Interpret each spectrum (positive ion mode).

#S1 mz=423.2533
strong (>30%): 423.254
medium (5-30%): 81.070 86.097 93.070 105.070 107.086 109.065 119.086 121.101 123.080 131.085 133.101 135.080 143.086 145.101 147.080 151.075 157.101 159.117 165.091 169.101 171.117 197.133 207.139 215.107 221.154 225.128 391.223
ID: Low-mass fragments fit 171.117 C13H15+, 169.101 C13H13+, 165.091 C10H13O2+, 159.117 C12H15+, 157.101 C12H13+, 151.075 C9H11O2+, 147.080 C10H11O+, 145.101 C11H13+, 143.086 C11H11+, 135.080 C9H11O+, 133.101 C10H13+, 131.085 C10H11+, 123.080 C8H11O+, 119.086 C9H11+, 109.065 C7H9O+, 107.086 C8H11+, 105.070 C8H9+, 93.070 C7H9+, 86.097 C5H12N+, 81.070 C6H9+. Elutes at 7.7 min.

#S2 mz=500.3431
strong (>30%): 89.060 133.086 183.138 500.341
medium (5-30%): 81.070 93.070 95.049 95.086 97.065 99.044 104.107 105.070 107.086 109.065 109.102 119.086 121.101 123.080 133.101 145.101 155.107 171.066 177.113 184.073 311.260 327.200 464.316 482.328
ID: Low-mass fragments fit 171.066 C9H7N4+, 155.107 C9H15O2+, 145.101 C11H13+, 133.086 C6H13O3+, 123.080 C8H11O+, 119.086 C9H11+, 109.102 C8H13+, 109.065 C7H9O+, 107.086 C8H11+, 105.070 C8H9+, 104.107 C5H14NO+, 99.044 C5H7O2+, 97.065 C6H9O+, 95.086 C7H11+, 95.049 C6H7O+, 93.070 C7H9+, 89.060 C4H9O2+, 81.070 C6H9+. Tentative formulas, best first: C23H50NO10+, score 0.45. Elutes at 7.0 min.

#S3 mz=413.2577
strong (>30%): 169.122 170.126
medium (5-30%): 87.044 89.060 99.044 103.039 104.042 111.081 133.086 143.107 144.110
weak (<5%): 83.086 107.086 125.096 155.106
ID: Best ion formula, uncertain: C18H38NO9+. What was isolated is the M+1 isotope of that ion. Elutes at 7.0 min.

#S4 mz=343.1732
strong (>30%): 343.174 [precursor]
medium (5-30%): 187.058 [C6H12NaO5+]
weak (<5%): 81.070 [C6H9+] 83.049 [C5H7O+] 93.070 [C7H9+] 95.049 [C6H7O+] 95.086 [C7H11+] 105.070 [C8H9+] 107.086 [C8H11+] 109.065 [C7H9O+] 109.101 [C8H13+] 119.086 [C9H11+] 121.101 125.096 [C8H13O+] 133.101 [C10H13+] 135.081 [C9H11O+] 145.101 [C11H13+] 161.097 [C11H13O+] 170.154 187.112 [C13H15O+] 198.149 214.159 297.151 308.159 308.195 325.146 325.184 326.169
ID: Best ion formula, uncertain: C15H28NaO7+. Another ion of the same compound would help confirm this. Elutes at 7.1 min.

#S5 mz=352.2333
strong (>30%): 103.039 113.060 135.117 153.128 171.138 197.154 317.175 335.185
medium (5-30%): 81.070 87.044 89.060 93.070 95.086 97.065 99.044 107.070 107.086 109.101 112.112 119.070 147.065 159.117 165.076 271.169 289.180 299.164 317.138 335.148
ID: Low-mass fragments fit 171.138 C10H19O2+, 165.076 C6H13O5+, 147.065 C6H11O4+, 135.117 C10H15+, 119.070 C5H11O3+, 113.060 C6H9O2+, 112.112 C7H14N+, 109.101 C8H13+, 107.086 C8H11+, 107.070 C4H11O3+, 103.039 C4H7O3+, 99.044 C5H7O2+, 97.065 C6H9O+, 95.086 C7H11+, 93.070 C7H9+, 89.060 C4H9O2+, 87.044 C4H7O2+, 81.070 C6H9+. Tentative formulas, best first: C16H34NO7+, score 0.17. Elutes at 7.6 min.

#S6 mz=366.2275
strong (>30%): 285.149 [C18H21O3+ loss of C2H11NO2] 285.185 [C19H25O2+ loss of CH7NO3] 303.159 [C18H23O4+ loss of C2H9NO] 313.180 [C20H25O3+ loss of 2 H2O + NH3] 331.154 331.191 [C20H27O4+ loss of H2O + NH3] 349.165 349.202 [C20H29O5+ loss of NH3]
medium (5-30%): 95.049 [C6H7O+] 95.086 [C7H11+] 101.060 [C5H9O2+] 107.086 [C8H11+] 109.101 [C8H13+] 119.086 [C9H11+] 121.101 123.081 [C8H11O+] 145.101 [C11H13+] 155.107 [C9H15O2+] 157.102 [C12H13+] 161.096 [C11H13O+] 171.117 [C13H15+] 229.123 243.139 257.154 [C17H21O2+] 271.170 [C18H23O2+ loss of C2H9NO3] 289.180 [C18H25O3+ loss of C2H7NO2] 303.195 [C19H27O3+ loss of CH5NO2] 313.143
ID: Ion C20H32NO5+, likely [M+NH4]+ of C20H28O5; structure open. Elutes at 7.4 min.

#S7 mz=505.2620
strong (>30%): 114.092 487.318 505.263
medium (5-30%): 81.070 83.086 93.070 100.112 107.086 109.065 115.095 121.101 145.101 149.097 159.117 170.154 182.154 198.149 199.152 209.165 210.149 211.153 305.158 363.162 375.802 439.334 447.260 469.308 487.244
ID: The ion is C22H42NaO11+. Another ion of the same compound would help confirm this. Much of the strong signal is not assigned to this ion. Elutes at 6.8 min.

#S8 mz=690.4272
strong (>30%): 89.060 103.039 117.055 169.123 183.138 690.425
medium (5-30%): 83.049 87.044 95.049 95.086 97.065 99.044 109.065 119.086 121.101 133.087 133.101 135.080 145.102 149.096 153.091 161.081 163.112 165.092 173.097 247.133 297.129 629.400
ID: Low-mass fragments fit 169.123 C10H17O2+, 163.112 C11H15O+, 161.081 C7H13O4+, 145.102 C11H13+, 135.080 C9H11O+, 133.101 C10H13+, 119.086 C9H11+, 117.055 C5H9O3+, 109.065 C7H9O+, 103.039 C4H7O3+, 99.044 C5H7O2+, 97.065 C6H9O+, 95.086 C7H11+, 95.049 C6H7O+, 89.060 C4H9O2+, 87.044 C4H7O2+, 83.049 C5H7O+. Elutes at 7.8 min.

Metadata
Source given for the study: Ocean Environmental Samples
Instrument: Q Exactive
Method: Q Exactive
Project: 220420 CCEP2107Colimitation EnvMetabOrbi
Tags: Ocean
